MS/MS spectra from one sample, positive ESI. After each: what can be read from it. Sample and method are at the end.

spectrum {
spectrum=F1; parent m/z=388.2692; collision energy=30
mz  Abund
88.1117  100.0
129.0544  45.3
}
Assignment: Ion formula C20H38NO6+; adduct and structure open. A better scan would help confirm this. (p = 0.96) The spectrum may be mixed. Elutes at 344 s.

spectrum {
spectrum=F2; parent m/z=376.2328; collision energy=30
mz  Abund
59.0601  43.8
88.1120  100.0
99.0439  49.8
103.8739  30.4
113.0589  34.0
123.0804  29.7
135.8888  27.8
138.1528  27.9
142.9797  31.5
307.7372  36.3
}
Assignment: Ion formula C18H34NO7+; adduct and structure open. A better scan would help confirm this. (p = 0.92). Elutes at 344 s.

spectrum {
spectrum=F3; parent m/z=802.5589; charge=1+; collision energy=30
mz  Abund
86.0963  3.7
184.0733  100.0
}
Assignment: Tentative composition C43H81NO10P+. Elutes at 343 s.

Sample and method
Species: Caenorhabditis elegans
Mass spectrometer: Thermo Orbitrap ID-X Tribrid
Study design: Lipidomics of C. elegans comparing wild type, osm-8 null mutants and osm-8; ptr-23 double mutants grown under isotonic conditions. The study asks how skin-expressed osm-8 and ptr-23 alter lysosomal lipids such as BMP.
Sample metadata: material: whole worms (day 1 adults); medium: NGM plates with OP50, 51 mM NaCl; time: day 1 adult; genotype: wild type; method: positive mode lipidomics, C18
Project: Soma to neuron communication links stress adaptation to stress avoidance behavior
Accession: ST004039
